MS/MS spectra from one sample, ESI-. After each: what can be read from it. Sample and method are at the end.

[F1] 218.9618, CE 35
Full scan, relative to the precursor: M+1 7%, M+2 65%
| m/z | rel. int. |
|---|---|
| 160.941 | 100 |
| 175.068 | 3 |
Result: Ion formula C8H5Cl2O3-; adduct and structure open. A better scan would help confirm this. Some main peaks are unassigned, so the spectrum may be mixed. RT = 22.5 min

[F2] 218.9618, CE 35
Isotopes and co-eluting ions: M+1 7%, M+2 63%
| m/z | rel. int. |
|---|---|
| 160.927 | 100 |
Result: Best ion formula, uncertain: C8H5Cl2O3-. A better scan would help confirm this. Some main peaks are unassigned, so the spectrum may be mixed. RT = 22.6 min

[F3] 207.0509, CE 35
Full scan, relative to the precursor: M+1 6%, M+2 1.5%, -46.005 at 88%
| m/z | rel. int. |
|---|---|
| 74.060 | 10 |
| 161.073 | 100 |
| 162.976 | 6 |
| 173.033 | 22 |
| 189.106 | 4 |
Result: Best ion formula, uncertain: C7H11O7-. This ion alone may not settle the call. Some main peaks are unassigned, so the spectrum may be mixed. RT = 22.6 min

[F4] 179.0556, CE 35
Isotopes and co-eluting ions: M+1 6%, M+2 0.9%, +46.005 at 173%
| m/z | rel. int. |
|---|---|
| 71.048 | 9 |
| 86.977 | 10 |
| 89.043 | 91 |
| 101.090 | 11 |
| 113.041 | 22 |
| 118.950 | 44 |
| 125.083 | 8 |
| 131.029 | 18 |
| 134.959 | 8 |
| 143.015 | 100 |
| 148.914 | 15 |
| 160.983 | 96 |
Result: Best ion formula, uncertain: C6H11O6-. A better scan would help confirm this. Some main peaks are unassigned, so the spectrum may be mixed. RT = 22.8 min

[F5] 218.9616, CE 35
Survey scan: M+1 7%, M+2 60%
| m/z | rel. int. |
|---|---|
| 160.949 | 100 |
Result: Best ion formula, uncertain: C8H5Cl2O3-. Some main peaks are unassigned, so the spectrum may be mixed. RT = 22.7 min

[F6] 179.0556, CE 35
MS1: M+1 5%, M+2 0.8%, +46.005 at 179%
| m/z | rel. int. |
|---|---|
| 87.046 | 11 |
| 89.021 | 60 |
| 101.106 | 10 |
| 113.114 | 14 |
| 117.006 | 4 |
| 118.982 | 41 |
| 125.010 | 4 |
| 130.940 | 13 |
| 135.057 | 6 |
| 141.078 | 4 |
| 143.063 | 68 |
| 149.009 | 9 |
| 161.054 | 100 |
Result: Best ion formula, uncertain: C6H11O6-. This ion alone may not settle the call. Some main peaks are unassigned, so the spectrum may be mixed. RT = 22.8 min

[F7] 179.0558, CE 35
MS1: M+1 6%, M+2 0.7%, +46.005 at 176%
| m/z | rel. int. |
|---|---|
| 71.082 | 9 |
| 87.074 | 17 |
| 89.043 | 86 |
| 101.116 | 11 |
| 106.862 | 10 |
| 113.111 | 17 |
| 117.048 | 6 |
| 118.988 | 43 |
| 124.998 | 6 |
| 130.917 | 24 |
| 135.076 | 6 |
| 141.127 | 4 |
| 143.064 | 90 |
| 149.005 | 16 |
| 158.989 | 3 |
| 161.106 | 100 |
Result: Best ion formula, uncertain: C6H11O6-. This ion alone may not settle the call. Some main peaks are unassigned, so the spectrum may be mixed. RT = 22.6 min

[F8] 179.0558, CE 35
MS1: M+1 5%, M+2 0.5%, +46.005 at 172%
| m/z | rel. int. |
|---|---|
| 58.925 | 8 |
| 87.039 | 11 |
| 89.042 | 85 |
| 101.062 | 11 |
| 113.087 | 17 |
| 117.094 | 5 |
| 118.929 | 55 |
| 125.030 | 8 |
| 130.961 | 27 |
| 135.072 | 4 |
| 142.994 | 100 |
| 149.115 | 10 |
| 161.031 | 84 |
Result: Best ion formula, uncertain: C6H11O6-. This ion alone may not settle the call. Some main peaks are unassigned, so the spectrum may be mixed. RT = 22.5 min

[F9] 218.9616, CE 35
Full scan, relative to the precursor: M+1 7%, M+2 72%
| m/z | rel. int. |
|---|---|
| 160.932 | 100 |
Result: Best ion formula, uncertain: C8H5Cl2O3-. Some main peaks are unassigned, so the spectrum may be mixed. RT = 22.9 min

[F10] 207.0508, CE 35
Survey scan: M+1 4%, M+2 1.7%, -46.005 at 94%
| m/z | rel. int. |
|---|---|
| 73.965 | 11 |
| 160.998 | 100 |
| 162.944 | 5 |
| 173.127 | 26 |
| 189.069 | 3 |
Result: Best ion formula, uncertain: C7H11O7-. This ion alone may not settle the call. Some main peaks are unassigned, so the spectrum may be mixed. RT = 22.6 min

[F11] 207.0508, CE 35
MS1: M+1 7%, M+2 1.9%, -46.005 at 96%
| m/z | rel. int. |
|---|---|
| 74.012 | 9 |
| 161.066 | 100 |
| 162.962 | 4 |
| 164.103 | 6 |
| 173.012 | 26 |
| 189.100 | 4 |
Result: Best ion formula, uncertain: C7H11O7-. This ion alone may not settle the call. Some main peaks are unassigned, so the spectrum may be mixed. RT = 22.5 min

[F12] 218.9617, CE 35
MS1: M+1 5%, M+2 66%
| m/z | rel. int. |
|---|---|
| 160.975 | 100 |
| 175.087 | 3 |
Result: Best ion formula, uncertain: C8H5Cl2O3-. Some main peaks are unassigned, so the spectrum may be mixed. RT = 22.8 min

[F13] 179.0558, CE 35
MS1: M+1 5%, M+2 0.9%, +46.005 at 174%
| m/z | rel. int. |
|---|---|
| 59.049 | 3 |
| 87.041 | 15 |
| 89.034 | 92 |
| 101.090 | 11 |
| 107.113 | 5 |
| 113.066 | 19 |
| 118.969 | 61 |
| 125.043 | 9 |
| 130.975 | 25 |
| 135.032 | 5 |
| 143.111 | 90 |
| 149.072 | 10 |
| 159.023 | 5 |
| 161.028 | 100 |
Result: Best ion formula, uncertain: C6H11O6-. This ion alone may not settle the call. Some main peaks are unassigned, so the spectrum may be mixed. RT = 22.6 min

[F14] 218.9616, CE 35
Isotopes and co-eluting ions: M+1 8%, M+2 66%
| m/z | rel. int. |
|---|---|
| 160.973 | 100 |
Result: Best ion formula, uncertain: C8H5Cl2O3-. Some main peaks are unassigned, so the spectrum may be mixed. RT = 22.7 min

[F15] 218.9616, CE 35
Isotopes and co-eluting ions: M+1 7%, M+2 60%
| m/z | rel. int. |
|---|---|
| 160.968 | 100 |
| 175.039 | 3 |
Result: Best ion formula, uncertain: C8H5Cl2O3-. Some main peaks are unassigned, so the spectrum may be mixed. RT = 22.8 min

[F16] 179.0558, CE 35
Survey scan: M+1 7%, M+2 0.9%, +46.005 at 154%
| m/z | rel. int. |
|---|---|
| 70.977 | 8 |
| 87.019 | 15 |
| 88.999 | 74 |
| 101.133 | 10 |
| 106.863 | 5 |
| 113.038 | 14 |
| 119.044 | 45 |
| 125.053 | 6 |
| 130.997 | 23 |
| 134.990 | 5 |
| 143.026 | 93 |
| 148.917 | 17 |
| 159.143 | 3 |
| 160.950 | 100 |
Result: Best ion formula, uncertain: C6H11O6-. This ion alone may not settle the call. Some main peaks are unassigned, so the spectrum may be mixed. RT = 22.5 min

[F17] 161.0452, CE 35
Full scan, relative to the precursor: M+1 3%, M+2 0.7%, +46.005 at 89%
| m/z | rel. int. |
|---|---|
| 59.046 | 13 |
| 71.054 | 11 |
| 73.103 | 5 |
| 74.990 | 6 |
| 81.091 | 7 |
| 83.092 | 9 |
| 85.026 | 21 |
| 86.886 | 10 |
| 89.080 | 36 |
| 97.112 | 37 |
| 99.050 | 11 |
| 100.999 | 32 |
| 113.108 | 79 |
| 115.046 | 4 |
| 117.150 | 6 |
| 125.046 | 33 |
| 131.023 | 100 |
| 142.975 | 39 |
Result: Best ion formula, uncertain: C6H9O5-. A better scan would help confirm this. Some main peaks are unassigned, so the spectrum may be mixed. RT = 22.7 min

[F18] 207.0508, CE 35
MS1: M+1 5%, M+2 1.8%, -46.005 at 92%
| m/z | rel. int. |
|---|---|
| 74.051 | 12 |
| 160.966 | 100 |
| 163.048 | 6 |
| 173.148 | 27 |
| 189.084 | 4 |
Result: Best ion formula, uncertain: C7H11O7-. This ion alone may not settle the call. Some main peaks are unassigned, so the spectrum may be mixed. RT = 22.6 min

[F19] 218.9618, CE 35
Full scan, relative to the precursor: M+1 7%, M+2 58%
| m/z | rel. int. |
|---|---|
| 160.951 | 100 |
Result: Best ion formula, uncertain: C8H5Cl2O3-. Some main peaks are unassigned, so the spectrum may be mixed. RT = 22.6 min

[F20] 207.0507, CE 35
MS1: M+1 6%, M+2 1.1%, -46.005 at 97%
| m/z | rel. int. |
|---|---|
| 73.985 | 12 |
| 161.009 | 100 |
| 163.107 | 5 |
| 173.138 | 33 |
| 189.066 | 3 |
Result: Best ion formula, uncertain: C7H11O7-. Estimated probability 0.58. RT = 22.7 min.
Fragment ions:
  161.009 C5H5O6- (loss of C2H6O)

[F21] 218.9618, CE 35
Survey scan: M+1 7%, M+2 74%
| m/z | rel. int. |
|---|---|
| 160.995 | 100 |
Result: Best ion formula, uncertain: C8H5Cl2O3-. A better scan would help confirm this. Some main peaks are unassigned, so the spectrum may be mixed. RT = 22.6 min

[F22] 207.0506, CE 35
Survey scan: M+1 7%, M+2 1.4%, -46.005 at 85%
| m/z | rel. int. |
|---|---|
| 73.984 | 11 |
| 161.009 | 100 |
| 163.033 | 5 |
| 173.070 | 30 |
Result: Best ion formula, uncertain: C7H11O7-. This ion alone may not settle the call. Estimated probability 0.70. RT = 22.9 min.
Fragment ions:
  161.009 C5H5O6- (loss of C2H6O)

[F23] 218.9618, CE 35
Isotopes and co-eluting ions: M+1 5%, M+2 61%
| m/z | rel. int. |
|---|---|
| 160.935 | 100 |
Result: Ion formula C8H5Cl2O3-; adduct and structure open. A better scan would help confirm this. Some main peaks are unassigned, so the spectrum may be mixed. RT = 22.5 min

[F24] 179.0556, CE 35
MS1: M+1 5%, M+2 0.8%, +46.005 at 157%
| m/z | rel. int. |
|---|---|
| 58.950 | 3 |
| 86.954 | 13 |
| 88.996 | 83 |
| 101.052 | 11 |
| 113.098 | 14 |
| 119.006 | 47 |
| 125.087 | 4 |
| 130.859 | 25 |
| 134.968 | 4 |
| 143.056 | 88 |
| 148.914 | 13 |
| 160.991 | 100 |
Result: Best ion formula, uncertain: C6H11O6-. A better scan would help confirm this. Some main peaks are unassigned, so the spectrum may be mixed. RT = 22.9 min

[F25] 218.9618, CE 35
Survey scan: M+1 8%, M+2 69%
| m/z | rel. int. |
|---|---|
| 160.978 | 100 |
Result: Best ion formula, uncertain: C8H5Cl2O3-. Some main peaks are unassigned, so the spectrum may be mixed. RT = 22.4 min

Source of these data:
Listed for the study as a whole: Jatropha curcas, blank sample
Instrument: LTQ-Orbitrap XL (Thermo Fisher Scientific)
This injection: organism: Jatropha curcas; isolate: KDRI2022_SE15_JC0003; dev stage: stage 3
Dataset: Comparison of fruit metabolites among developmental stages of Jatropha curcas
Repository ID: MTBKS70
